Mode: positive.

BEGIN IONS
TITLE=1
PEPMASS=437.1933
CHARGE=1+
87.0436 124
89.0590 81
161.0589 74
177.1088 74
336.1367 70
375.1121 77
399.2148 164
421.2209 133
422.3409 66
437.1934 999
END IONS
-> Tentative composition C24H30NaO6+. A better scan would help confirm this. Eluted at 108 s.

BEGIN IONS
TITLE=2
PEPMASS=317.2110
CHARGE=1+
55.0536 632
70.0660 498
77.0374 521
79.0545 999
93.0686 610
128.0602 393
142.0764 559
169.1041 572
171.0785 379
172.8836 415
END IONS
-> Fragments with one fitting formula: 79.0545 C6H7+, 70.0660 C4H8N+, 55.0536 C4H7+. Often a marker: 70.0660 (proline immonium); isomers are possible. Formula: undetermined. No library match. Eluted at 106 s.

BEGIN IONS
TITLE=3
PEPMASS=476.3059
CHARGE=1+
72.0451 295
89.0599 999 C4H9O2+
133.0864 94 C6H13O3+
160.1307 95
185.0958 238 C13H13O+
240.9580 311
304.1905 220
342.7421 206
374.1192 178
407.1907 240
END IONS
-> Tentative composition C20H46NO11+. Eluted at 114 s.

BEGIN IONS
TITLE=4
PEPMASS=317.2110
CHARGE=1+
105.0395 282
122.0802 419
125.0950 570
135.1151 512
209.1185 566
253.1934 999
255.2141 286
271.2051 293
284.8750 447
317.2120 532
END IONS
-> Likely formula C20H28O3 ([M+H]+, ion C20H29O3+). Much of the strong signal is not assigned to this ion. Eluted at 103 s.

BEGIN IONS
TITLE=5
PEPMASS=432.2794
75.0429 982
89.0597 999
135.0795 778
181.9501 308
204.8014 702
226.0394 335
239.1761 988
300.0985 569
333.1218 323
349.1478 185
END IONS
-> Tentative composition C18H42NO10+. A better scan would help confirm this. Much of the strong signal is not assigned to this ion. Eluted at 105 s.

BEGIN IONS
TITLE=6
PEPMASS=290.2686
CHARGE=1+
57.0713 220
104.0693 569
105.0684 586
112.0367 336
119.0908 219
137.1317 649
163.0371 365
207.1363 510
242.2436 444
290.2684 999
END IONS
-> Composition C16H36NO3+; not identified further. A better scan would help confirm this. Eluted at 108 s.

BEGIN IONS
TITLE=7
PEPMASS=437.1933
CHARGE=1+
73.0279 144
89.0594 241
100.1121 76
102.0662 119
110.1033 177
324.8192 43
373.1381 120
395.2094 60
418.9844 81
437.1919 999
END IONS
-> Tentative composition C24H30NaO6+. A better scan would help confirm this. Eluted at 109 s.

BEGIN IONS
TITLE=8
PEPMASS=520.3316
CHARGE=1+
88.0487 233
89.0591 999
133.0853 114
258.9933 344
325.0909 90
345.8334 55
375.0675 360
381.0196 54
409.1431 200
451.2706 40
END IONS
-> Likely undecaethylene glycol, OCCOCCOCCOCCOCCOCCOCCOCCOCCOCCOCCO (C22H46O12, [M+NH4]+). Eluted at 106 s.

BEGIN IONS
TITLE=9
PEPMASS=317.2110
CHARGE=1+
88.0743 292
94.0729 360
135.1158 999 C10H15+ (C10H14O3 lost)
157.1012 447 C12H13+ (C8H16O3 lost)
167.0856 310 C13H11+ (C7H18O3 lost)
173.0936 315
196.1246 321 C15H16+•
197.1329 332 C15H17+ (C5H12O3 lost)
205.0989 377
213.1634 293 C16H21+ (C4H8O3 lost)
END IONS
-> Tentative composition C20H29O3+. Eluted at 107 s.
Structure candidates for C20H28O3 [M+H]+, most likely first: CC1(O)CCC2C3CCC4=CC(=O)CCC4(C)C34OC4CC21C: 19% | C=C1CCC2OC2(C)CCC2C(C=O)=CC(C=C(C)C)C(O)C12: 4% | something else: 77%

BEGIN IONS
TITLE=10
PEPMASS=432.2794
57.0694 146 C4H9+
89.0599 999 C4H9O2+
91.0384 192 C3H7O3+
119.0844 627
120.0914 101
133.0846 169
164.9855 96
275.0314 74
389.8234 157
415.2560 108
END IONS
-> Tentatively Nonaethylene glycol, OCCOCCOCCOCCOCCOCCOCCOCCOCCO or a related isomer (C18H38O10, [M+NH4]+). A better scan would help confirm this. Eluted at 105 s.
Structure candidates for C18H38O10 [M+NH4]+, most likely first: Nonaethylene glycol, OCCOCCOCCOCCOCCOCCOCCOCCOCCO: 23% | something else: 77%

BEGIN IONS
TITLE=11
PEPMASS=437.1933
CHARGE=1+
71.0490 143 C4H7O+
421.1295 61
437.1927 999 precursor
END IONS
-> Tentatively Eplerenone, COC(=O)C1CC2=CC(=O)CCC2(C)C23OC2CC2(C)C(CCC24CCC(=O)O4)C13 (C24H30O6, [M+Na]+). A better scan would help confirm this. Eluted at 110 s.
Structure candidates for C24H30O6 [M+Na]+, most likely first: Eplerenone, COC(=O)C1CC2=CC(=O)CCC2(C)C23OC2CC2(C)C(CCC24CCC(=O)O4)C13: 51% | something else: 49%

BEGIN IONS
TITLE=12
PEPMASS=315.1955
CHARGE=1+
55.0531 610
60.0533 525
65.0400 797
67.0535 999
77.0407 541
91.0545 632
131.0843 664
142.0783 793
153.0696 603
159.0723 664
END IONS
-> Composition C20H27O3+; not identified further. Eluted at 104 s.

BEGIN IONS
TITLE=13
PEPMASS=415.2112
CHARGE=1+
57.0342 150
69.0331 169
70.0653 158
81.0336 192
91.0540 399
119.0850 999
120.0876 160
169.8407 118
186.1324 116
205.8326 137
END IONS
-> Fragments with one fitting formula: 119.0850 C9H11+, 91.0540 C7H7+, 81.0336 C5H5O+, 70.0653 C4H8N+, 57.0342 C3H5O+. Often a marker: 91.0540 (benzyl or tropylium), 70.0653 (proline immonium); isomers are possible. Formula: undetermined. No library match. Eluted at 113 s.

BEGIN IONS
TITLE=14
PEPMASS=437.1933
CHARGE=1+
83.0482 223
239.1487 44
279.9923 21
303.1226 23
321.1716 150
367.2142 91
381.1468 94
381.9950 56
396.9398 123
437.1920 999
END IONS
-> Composition C24H30NaO6+; not identified further. A better scan would help confirm this. Eluted at 117 s.

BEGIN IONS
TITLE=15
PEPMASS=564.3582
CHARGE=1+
64.9772 120
89.0595 999 C4H9O2+
133.0854 93 C6H13O3+
259.0700 21
371.0535 59
381.1081 32
403.6904 107
463.2664 169
481.1213 109
END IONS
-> Likely dodecaethylene glycol, OCCOCCOCCOCCOCCOCCOCCOCCOCCOCCOCCOCCO (C24H50O13, [M+NH4]+). Eluted at 116 s.
Structure candidates for C24H50O13 [M+NH4]+, most likely first: dodecaethylene glycol, OCCOCCOCCOCCOCCOCCOCCOCCOCCOCCOCCOCCO: 75% | something else: 25%

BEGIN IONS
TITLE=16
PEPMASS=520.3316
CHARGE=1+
87.0414 215
89.0600 999 C4H9O2+
133.0863 434 C6H13O3+
177.1118 197 C8H17O4+
212.8861 260
244.1897 153 C13H26NO3+
267.1758 123
386.1594 140
423.3274 100
503.3056 349 C22H47O12+ (NH3 lost)
END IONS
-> Likely undecaethylene glycol, OCCOCCOCCOCCOCCOCCOCCOCCOCCOCCOCCO (C22H46O12, [M+NH4]+). Eluted at 116 s.
Structure candidates for C22H46O12 [M+NH4]+, most likely first: undecaethylene glycol, OCCOCCOCCOCCOCCOCCOCCOCCOCCOCCOCCO: 73% | something else: 27%

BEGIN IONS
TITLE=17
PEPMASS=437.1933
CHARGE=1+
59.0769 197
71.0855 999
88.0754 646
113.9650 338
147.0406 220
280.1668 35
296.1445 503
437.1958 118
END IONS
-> Tentative composition C24H30NaO6+. A better scan would help confirm this. Much of the strong signal is not assigned to this ion. Eluted at 109 s.

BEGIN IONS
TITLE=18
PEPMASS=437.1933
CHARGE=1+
57.0711 79
85.1003 77 C6H13+
89.0590 143
187.0947 134 C7H16NaO4+
197.1294 43
236.1369 76
303.1225 50 C17H19O5+ (C7H11NaO lost)
316.8398 128
396.2185 40
437.1936 999 precursor
END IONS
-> Tentative composition C24H30NaO6+. A better scan would help confirm this. Eluted at 113 s.

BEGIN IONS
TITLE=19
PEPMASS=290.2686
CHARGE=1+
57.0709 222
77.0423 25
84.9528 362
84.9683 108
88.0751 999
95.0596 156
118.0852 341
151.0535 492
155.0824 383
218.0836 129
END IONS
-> Tentative composition C16H36NO3+. Eluted at 115 s.

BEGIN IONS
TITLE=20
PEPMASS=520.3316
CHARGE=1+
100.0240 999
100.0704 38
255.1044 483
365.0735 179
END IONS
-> Tentative composition C22H50NO12+. A better scan would help confirm this. Much of the strong signal is not assigned to this ion. Eluted at 116 s.

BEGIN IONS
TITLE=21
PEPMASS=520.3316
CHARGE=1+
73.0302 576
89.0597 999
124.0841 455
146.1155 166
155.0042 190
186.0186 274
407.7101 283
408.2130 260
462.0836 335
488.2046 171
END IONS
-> Likely undecaethylene glycol, OCCOCCOCCOCCOCCOCCOCCOCCOCCOCCOCCO (C22H46O12, [M+NH4]+). Much of the strong signal is not assigned to this ion. Eluted at 116 s.

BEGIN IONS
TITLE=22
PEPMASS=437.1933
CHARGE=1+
113.1319 173 C8H17+
197.1335 128 C15H17+
245.1033 179
283.1703 44 C19H23O2+ (C5H7NaO4 lost)
290.0651 34
346.7909 30
402.7193 79
437.1914 999 precursor
END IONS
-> Tentative composition C24H30NaO6+. A better scan would help confirm this. Eluted at 107 s.

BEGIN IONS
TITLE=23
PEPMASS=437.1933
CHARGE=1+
55.0534 858 C4H7+
77.0368 834
88.0452 464
95.0847 316 C7H11+
113.0597 999 C6H9O2+
194.9422 156
250.8364 810
250.8692 42
254.7928 264
END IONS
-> Tentative composition C24H30NaO6+. A better scan would help confirm this. Eluted at 113 s.

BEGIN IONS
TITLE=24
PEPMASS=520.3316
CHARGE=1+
87.0432 279 C4H7O2+
89.0593 999 C4H9O2+
133.0856 337 C6H13O3+
158.9625 198
177.1110 283 C8H17O4+
353.2163 151
459.8081 67
503.0815 66
503.3119 86
504.3076 298
END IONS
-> Likely undecaethylene glycol, OCCOCCOCCOCCOCCOCCOCCOCCOCCOCCOCCO (C22H46O12, [M+NH4]+). Eluted at 110 s.
Structure candidates for C22H46O12 [M+NH4]+, most likely first: undecaethylene glycol, OCCOCCOCCOCCOCCOCCOCCOCCOCCOCCOCCO: 74% | something else: 26%

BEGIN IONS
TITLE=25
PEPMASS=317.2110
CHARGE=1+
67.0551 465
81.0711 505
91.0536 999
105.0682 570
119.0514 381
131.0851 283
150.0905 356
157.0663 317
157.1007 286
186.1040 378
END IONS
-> Composition C20H29O3+; not identified further. Eluted at 107 s.

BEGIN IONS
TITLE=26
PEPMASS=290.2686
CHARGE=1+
51.9394 210
55.0185 176 C3H3O+
55.0549 460 C4H7+
58.9615 156
64.9719 133
88.0756 999 C4H10NO+
91.0520 271
116.0601 209
151.0544 157
151.9014 170
END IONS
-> Tentative composition C16H36NO3+. Eluted at 108 s.
Structure candidates for C16H32O3 [M+NH4]+, most likely first: 16-hydroxypalmitic acid, O=C(O)CCCCCCCCCCCCCCCO: 30% | methyl 15-hydroxypentadecanoate, COC(=O)CCCCCCCCCCCCCCO: 3% | something else: 67%

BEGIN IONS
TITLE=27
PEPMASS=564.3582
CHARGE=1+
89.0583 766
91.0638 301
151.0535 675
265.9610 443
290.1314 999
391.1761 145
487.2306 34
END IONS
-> Composition C24H54NO13+; not identified further. A better scan would help confirm this. Eluted at 111 s.

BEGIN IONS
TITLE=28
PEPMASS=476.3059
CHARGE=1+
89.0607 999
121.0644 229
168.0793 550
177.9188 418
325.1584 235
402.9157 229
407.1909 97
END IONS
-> Tentative composition C20H46NO11+. Eluted at 117 s.

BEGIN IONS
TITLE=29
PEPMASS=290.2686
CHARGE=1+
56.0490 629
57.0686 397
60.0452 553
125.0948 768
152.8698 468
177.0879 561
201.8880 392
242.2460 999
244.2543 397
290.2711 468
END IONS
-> Tentative composition C16H36NO3+. A better scan would help confirm this. Eluted at 102 s.

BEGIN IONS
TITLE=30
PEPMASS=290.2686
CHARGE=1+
55.0548 391 C4H7+
57.0707 999 C4H9+
77.0389 639 C6H5+
79.0562 20
88.0749 580 C4H10NO+
108.0869 685
117.0685 321
123.0803 620 C8H11O+ (C8H25NO2 lost)
143.0721 773
END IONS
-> Tentative composition C16H36NO3+. A better scan would help confirm this. Eluted at 108 s.
Structure candidates for C16H32O3 [M+NH4]+, most likely first: 16-hydroxypalmitic acid, O=C(O)CCCCCCCCCCCCCCCO: 11% | Hexadecanoic acid, 8-hydroxy-, (S)-, CCCCCCCCC(O)CCCCCCC(=O)O: 4% | something else: 85%

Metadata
Source: Tunicata
MS platform: 6545 Q-TOF LC/MS
Preparation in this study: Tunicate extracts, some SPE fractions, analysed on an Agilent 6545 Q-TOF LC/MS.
Method: Agilent 6545 Q-TOF LC/MS
Material: tunicate
Project: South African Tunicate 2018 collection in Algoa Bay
